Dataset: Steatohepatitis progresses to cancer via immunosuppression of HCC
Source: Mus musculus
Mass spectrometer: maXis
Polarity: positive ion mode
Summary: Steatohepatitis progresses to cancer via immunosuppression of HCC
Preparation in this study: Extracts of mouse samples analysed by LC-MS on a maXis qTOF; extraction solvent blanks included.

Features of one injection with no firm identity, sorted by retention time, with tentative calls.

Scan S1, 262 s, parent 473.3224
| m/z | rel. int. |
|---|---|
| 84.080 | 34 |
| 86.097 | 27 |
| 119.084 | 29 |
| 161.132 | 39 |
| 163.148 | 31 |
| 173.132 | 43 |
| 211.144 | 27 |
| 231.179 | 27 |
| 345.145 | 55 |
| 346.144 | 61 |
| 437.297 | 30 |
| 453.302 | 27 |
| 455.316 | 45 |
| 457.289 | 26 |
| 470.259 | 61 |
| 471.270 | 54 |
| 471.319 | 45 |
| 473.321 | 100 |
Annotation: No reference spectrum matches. Formula: undetermined. Low-mass fragments fit 173.132 C13H17+, 163.148 C12H19+, 161.132 C12H17+, 84.080 C5H10N+. Commonly read as 84.080 (lysine or pipecolate immonium), though other structures fit.

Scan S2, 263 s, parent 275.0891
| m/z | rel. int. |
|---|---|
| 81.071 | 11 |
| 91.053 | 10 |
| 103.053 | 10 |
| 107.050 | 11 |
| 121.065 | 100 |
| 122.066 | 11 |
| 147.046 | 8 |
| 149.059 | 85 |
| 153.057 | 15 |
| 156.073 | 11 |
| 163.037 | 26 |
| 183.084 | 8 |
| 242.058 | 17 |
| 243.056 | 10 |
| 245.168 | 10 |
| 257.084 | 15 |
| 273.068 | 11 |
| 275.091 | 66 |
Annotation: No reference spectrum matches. Formula: undetermined. Low-mass fragments fit 121.065 C8H9O+, 107.050 C7H7O+.

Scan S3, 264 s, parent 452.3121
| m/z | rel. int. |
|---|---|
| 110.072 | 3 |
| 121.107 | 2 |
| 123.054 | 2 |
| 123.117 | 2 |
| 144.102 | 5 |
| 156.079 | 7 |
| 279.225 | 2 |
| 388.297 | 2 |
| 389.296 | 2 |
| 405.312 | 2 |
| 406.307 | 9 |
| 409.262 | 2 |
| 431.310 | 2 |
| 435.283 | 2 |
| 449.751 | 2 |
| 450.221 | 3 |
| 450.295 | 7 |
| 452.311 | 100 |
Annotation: Ion formula C24H42N3O5+; adduct and structure open. A better scan would help confirm this.

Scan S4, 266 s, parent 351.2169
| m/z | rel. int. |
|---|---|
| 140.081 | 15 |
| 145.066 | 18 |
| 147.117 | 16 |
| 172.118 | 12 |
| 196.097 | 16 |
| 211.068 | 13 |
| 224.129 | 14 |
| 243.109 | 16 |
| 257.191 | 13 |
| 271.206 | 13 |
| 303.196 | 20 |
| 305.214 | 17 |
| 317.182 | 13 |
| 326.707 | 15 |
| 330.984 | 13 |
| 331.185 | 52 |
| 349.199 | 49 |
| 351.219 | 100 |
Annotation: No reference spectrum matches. Formula: undetermined. Low-mass fragments fit 147.117 C11H15+, 140.081 C6H10N3O+.

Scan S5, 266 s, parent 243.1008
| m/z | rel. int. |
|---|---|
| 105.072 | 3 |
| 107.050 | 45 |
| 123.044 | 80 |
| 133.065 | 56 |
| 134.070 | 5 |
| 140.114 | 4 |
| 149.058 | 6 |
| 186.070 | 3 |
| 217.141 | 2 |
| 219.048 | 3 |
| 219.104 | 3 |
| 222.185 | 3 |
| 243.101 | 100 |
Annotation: Likely formula C15H14O3 ([M+H]+, ion C15H15O3+). A better scan would help confirm this. (p = 0.79).
Fragment ions: m/z 243.101 precursor; m/z 133.065 C9H9O+ (loss of C6H6O2); m/z 123.044 C7H7O2+ (loss of C8H8O)
Possible structures for C15H14O3 [M+H]+ (probability): Equol, Oc1ccc(C2COc3cc(O)ccc3C2)cc1 (0.19); 2-(2-hydroxyphenyl)-3,4-dihydro-2H-chromen-7-ol, Oc1ccc2c(c1)OC(c1ccccc1O)CC2 (0.03); not listed (0.78)

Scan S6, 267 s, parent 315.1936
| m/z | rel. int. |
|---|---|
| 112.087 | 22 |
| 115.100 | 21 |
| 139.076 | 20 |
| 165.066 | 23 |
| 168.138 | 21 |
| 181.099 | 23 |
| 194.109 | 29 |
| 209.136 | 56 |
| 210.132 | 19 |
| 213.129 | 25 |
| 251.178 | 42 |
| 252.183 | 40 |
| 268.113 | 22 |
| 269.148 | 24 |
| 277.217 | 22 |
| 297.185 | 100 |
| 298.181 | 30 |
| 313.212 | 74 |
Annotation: Ion formula C20H27O3+; adduct and structure open. A better scan would help confirm this. Much of the strong signal is not assigned to this ion.

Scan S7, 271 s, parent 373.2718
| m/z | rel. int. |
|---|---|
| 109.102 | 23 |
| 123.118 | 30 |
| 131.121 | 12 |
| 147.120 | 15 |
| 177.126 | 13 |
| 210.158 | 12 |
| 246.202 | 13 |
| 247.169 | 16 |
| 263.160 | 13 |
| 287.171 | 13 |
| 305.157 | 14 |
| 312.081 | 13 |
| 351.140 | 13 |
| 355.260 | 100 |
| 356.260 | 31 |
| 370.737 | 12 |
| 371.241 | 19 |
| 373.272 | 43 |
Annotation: Ion formula C24H37O3+; adduct and structure open. A better scan would help confirm this.

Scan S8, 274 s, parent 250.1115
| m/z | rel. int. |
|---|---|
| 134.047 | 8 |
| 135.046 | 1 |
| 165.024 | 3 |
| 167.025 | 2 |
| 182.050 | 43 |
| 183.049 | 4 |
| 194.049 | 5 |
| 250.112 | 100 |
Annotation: [M+H]+ of C11H15N5S; best candidate, uncertain: N-(3-methylbut-2-enyl)-2-methylsulfanyl-7H-purin-6-amine, CSc1nc(NCC=C(C)C)c2[nH]cnc2n1. A better scan would help confirm this. (p = 0.54).
Fragment ions: m/z 250.112 precursor; m/z 194.049 C7H8N5S+ (loss of C4H8); m/z 182.050 C6H8N5S+ (loss of C5H8); m/z 165.024 C6H5N4S+ (loss of C5H11N)
Possible structures for C11H15N5S [M+H]+ (probability): N-(3-methylbut-2-enyl)-2-methylsulfanyl-7H-purin-6-amine, CSc1nc(NCC=C(C)C)c2[nH]cnc2n1 (0.54); not listed (0.46)

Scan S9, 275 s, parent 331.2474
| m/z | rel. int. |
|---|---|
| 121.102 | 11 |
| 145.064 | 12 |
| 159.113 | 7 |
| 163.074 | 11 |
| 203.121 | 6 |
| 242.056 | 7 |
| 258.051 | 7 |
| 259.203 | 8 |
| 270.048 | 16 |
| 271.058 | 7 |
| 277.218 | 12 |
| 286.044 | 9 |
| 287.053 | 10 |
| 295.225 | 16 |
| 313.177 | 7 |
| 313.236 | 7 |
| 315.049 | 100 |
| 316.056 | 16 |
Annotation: Best ion formula, uncertain: C18H35O5+.

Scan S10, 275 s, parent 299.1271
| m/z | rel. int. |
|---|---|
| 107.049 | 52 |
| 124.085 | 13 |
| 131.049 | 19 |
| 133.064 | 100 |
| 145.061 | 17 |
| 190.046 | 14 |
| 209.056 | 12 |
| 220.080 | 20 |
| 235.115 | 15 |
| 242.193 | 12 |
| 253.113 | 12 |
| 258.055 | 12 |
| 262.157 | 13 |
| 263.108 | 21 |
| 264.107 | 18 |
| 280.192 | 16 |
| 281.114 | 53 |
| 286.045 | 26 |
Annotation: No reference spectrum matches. Formula: undetermined. Low-mass fragments fit 107.049 C7H7O+.

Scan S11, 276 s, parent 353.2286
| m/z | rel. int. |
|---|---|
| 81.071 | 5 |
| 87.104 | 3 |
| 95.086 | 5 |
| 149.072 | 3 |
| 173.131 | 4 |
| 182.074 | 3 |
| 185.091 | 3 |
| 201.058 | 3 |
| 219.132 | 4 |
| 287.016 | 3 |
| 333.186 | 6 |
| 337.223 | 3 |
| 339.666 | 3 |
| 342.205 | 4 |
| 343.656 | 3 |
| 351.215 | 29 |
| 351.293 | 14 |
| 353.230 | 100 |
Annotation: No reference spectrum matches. Formula: undetermined. Low-mass fragments fit 95.086 C7H11+.

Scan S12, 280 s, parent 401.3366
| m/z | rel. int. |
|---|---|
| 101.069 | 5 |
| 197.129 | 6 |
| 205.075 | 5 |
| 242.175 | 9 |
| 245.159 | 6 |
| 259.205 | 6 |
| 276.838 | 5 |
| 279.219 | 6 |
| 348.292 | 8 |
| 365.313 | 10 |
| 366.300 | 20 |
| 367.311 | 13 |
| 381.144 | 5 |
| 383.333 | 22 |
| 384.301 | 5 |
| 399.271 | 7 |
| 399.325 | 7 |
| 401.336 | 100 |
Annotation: Best ion formula, uncertain: C22H45N2O4+. A better scan would help confirm this.

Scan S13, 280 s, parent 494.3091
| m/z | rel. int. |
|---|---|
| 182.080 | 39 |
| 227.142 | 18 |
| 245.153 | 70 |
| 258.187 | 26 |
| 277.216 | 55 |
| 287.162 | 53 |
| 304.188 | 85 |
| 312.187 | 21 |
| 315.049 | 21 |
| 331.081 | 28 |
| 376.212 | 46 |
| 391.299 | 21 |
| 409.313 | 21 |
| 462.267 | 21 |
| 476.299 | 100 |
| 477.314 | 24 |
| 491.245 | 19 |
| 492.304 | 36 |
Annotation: Best ion formula, uncertain: C27H44NO7+. (p = 0.81).
Fragment ions: m/z 476.299 C27H42NO6+ (loss of H2O); m/z 376.212 C21H30NO5+ (loss of C6H14O2); m/z 277.216 C18H29O2+; m/z 245.153 C16H21O2+; m/z 227.142 C16H19O+; m/z 182.080 C9H12NO3+

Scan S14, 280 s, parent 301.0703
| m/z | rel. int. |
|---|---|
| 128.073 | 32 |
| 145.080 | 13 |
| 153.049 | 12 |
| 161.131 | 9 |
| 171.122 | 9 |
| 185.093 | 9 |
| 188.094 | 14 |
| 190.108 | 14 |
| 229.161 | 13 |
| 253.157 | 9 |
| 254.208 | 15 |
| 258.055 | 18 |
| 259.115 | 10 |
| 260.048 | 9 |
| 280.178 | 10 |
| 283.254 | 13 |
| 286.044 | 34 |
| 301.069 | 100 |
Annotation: Best ion formula, uncertain: C16H13O6+.

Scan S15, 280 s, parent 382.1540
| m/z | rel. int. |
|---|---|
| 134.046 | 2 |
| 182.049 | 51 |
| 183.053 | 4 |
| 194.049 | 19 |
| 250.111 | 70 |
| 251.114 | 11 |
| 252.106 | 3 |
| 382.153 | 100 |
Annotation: Likely CSc1nc(NCC=C(C)C)c2ncn(C3OC(CO)C(O)C3O)c2n1 (C16H23N5O4S, [M+H]+). Class: Purine nucleosides. (p = 0.75).
Fragment ions: m/z 382.153 precursor; m/z 250.111 C11H16N5S+ (piece *n1cnc2c(NCC=C(C)C)nc(SC)nc21); m/z 182.049 C6H8N5S+
Possible structures for C16H23N5O4S [M+H]+ (probability): CSc1nc(NCC=C(C)C)c2ncn(C3OC(CO)C(O)C3O)c2n1 (0.75); not listed (0.25)

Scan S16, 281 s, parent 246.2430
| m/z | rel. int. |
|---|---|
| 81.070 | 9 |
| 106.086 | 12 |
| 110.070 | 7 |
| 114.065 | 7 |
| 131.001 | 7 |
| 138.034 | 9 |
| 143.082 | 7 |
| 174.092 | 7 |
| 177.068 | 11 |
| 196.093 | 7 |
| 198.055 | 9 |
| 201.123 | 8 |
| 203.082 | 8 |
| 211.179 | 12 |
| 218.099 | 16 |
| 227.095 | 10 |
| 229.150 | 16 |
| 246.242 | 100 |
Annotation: Ion formula C14H32NO2+; adduct and structure open. A better scan would help confirm this.

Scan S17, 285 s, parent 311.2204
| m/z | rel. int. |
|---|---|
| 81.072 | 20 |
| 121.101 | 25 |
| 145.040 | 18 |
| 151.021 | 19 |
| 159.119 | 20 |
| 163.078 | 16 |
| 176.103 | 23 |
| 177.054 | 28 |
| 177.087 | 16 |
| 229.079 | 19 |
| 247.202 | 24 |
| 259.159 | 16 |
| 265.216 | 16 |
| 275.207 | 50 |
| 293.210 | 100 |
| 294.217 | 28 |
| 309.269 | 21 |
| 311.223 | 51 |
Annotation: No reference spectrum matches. Formula: undetermined. Losses from the precursor: H2O to 293.210, CH2O2 to 265.216. Low-mass fragments fit 121.101 C9H13+.

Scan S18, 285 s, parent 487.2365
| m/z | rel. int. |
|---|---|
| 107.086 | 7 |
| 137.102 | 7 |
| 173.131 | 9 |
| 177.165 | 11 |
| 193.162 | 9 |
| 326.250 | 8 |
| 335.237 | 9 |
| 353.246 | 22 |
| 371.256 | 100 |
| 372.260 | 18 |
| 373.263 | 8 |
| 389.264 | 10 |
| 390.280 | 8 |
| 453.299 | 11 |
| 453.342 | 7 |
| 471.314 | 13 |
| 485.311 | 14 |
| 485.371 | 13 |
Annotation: Best ion formula, uncertain: C24H39O8S+. A better scan would help confirm this. Much of the strong signal is not assigned to this ion.

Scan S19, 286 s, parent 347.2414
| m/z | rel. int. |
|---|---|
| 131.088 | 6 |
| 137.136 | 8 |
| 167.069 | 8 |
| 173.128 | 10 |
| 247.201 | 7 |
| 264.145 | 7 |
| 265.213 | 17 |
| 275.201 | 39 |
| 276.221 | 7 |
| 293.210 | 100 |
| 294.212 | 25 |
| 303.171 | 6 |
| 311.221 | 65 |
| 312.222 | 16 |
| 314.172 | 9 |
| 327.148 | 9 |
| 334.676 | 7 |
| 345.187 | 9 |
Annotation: Likely formula C18H34O6 ([M+H]+, ion C18H35O6+). (p = 0.83).
Fragment ions: m/z 311.221 C18H31O4+ (loss of 2 H2O); m/z 293.210 C18H29O3+ (loss of 3 H2O); m/z 275.201 C18H27O2+ (loss of H8O4)
Possible structures for C18H34O6 [M+H]+ (probability): Phloionic acid, O=C(O)CCCCCCCC(O)C(O)CCCCCCCC(=O)O (0.40); 13-(2,3-dihydroxycyclopentyl)-6,7-dihydroxytridecanoic acid, O=C(O)CCCCC(O)C(O)CCCCCCC1CCC(O)C1O (0.03); CCCCCC(O)C(O)C1OC1C(O)CCCCCCCC(=O)O (0.03); not listed (0.54)

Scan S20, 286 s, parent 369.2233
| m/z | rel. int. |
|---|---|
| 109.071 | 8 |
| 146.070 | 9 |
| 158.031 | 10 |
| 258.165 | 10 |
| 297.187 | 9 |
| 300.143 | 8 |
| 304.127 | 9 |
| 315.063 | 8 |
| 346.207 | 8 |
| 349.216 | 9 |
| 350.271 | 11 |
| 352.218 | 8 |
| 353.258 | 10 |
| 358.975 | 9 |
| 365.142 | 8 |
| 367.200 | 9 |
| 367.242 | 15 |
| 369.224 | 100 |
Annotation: Best ion formula, uncertain: C18H34NaO6+. This ion alone may not settle the call.

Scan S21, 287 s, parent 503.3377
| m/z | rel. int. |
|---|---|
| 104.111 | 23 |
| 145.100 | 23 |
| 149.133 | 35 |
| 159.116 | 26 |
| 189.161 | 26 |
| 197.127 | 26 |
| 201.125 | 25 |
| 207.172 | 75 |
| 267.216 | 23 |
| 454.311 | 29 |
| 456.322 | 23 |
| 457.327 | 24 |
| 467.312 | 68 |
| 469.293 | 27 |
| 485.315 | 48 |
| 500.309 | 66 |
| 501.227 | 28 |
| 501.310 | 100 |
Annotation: Ion formula C30H47O6+; adduct and structure open. A better scan would help confirm this. Much of the strong signal is not assigned to this ion.

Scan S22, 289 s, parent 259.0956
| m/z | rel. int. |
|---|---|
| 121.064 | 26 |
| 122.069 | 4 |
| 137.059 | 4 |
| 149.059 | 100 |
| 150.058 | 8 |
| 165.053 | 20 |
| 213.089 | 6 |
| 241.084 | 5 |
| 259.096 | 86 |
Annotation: Likely formula C15H14O4 ([M+H]+, ion C15H15O4+). A better scan would help confirm this. (p = 0.74).
Fragment ions: m/z 259.096 precursor; m/z 241.084 C15H13O3+ (loss of H2O); m/z 149.059 C9H9O2+ (loss of C6H6O2); m/z 121.064 C8H9O+ (loss of C7H6O3)

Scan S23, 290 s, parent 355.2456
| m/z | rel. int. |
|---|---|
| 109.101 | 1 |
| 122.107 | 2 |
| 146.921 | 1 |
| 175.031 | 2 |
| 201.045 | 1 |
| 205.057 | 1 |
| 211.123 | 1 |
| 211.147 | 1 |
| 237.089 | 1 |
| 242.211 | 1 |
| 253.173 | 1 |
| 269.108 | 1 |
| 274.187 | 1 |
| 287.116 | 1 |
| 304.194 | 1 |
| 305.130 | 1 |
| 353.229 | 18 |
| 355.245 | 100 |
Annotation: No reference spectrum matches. Formula: undetermined. Low-mass fragments fit 109.101 C8H13+.

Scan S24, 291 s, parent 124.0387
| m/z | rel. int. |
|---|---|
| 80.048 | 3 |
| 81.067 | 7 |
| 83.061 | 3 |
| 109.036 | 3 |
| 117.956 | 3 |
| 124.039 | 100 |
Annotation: Ion formula C6H6NO2+; adduct and structure open. A better scan would help confirm this.

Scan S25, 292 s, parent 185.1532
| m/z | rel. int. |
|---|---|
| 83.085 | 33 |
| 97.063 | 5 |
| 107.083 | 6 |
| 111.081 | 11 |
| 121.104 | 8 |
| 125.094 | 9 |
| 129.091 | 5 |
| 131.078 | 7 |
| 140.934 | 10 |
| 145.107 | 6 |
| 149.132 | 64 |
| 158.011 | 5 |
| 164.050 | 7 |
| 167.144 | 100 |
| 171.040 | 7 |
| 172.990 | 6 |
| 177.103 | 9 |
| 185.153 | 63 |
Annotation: Ion formula C11H21O2+; adduct and structure open. Class: Lactones. (p = 1.00).
Fragment ions: m/z 185.153 precursor; m/z 149.132 C11H17+ (loss of 2 H2O); m/z 129.091 C7H13O2+ (loss of C4H8); m/z 111.081 C7H11O+ (loss of C4H10O); m/z 83.085 C6H11+ (loss of C5H10O2)
